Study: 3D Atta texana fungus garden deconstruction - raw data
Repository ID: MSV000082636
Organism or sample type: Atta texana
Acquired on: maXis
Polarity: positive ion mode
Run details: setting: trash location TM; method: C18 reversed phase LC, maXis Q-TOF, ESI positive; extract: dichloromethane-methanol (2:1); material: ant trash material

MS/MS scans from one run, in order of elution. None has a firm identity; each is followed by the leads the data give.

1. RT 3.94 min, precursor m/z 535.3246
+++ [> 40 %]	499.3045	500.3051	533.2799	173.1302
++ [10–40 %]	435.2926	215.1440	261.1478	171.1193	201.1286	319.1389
Tentative composition C30H47O8+.

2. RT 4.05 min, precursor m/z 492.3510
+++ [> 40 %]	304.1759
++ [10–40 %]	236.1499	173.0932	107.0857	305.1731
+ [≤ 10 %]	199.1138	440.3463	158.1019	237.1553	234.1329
Tentative composition C25H50NO8+. A better scan would help confirm this. Estimated probability 0.73.
Fragment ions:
  107.0857 = C8H11+
  234.1329 = C10H20NO5+
  236.1499 = C10H22NO5+
  304.1759 = C14H26NO6+

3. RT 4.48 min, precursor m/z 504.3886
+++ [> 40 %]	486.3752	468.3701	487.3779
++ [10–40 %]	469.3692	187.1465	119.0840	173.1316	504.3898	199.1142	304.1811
Tentative composition C27H54NO7+.

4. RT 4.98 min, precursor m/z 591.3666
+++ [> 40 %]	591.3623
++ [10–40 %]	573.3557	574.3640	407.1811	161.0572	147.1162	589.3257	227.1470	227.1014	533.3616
Neutral losses: H2O to 573.3557. Fragments with one fitting formula: 147.1162 C11H15+. No confident formula. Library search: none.

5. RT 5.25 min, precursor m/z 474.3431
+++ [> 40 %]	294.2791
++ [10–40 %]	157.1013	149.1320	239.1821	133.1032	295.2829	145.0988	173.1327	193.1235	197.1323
Tentative composition C25H48NO7+. A better scan would help confirm this. Estimated probability 0.78.
Fragment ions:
  149.1320 = C11H17+
  157.1013 = C12H13+
  173.1327 = C13H17+
  197.1323 = C15H17+
  294.2791 = C19H36NO+

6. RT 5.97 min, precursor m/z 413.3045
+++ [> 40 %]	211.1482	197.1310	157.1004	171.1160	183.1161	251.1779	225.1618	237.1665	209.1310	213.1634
Ion formula C27H41O3+; adduct and structure open.

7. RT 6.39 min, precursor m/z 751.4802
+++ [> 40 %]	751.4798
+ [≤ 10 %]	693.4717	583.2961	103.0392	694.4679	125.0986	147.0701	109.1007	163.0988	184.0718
Fragments with one fitting formula: 109.1007 C8H13+, 103.0392 C4H7O3+. No confident formula. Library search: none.

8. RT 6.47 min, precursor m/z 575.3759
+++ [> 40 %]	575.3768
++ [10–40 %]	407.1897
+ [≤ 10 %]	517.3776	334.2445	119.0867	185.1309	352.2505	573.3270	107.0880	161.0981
Ion C28H56NaO10+, likely [M+Na]+ of C28H56O10; structure open. A better scan would help confirm this. Estimated probability 0.92.
Fragment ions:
  407.1897 = C16H32NaO10+
  575.3768 = C28H56NaO10+ (precursor)
Chance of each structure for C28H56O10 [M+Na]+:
  CCCCCCCCCCCCOCCOCCOCCOCCOCCOCCOCCOCC(=O)O: 0.41
  CCCCCCCCCCCCOC(=O)COCCOCCOCCOCCOCCOCCOCCO (in silico): 0.04
  not listed: 0.55

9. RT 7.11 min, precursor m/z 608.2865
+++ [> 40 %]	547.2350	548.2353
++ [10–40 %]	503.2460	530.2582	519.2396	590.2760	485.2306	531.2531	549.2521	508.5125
Neutral losses: H2O to 590.2760. No confident formula. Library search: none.

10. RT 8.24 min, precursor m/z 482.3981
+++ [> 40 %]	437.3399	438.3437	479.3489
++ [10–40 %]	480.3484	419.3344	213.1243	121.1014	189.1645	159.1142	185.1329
Neutral losses: C2H7N to 437.3399. Fragments with one fitting formula: 121.1014 C9H13+. No confident formula. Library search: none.

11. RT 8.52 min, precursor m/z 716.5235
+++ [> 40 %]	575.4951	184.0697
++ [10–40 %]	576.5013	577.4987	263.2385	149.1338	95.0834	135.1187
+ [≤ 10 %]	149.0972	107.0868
Probably PE 34:2, C39H74NO8P, as [M+H]+.

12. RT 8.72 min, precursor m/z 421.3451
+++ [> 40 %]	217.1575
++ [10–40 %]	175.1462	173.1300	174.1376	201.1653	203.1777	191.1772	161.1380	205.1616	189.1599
Tentative composition C30H45O+. Much of the strong signal is not assigned to this ion.

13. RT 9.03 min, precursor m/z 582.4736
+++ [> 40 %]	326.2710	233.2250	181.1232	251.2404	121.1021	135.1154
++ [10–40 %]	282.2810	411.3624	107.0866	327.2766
Ion formula C34H64NO6+; adduct and structure open. A better scan would help confirm this.

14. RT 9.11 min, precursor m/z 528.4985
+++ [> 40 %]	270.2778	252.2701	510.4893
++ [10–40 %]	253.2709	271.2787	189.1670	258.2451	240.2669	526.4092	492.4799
Ion C32H66NO4+, likely [M+H]+ of C32H65NO4; structure open.

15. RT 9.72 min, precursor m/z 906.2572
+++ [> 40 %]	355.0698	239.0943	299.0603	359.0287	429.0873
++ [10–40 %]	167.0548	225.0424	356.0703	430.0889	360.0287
Likely siloxane background ion. Estimated probability 0.95.

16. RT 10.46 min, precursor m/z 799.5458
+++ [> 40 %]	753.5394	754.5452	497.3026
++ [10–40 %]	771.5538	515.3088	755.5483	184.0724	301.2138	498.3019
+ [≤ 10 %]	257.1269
Neutral losses: CO to 771.5538, CH2O2 to 753.5394. No confident formula. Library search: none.
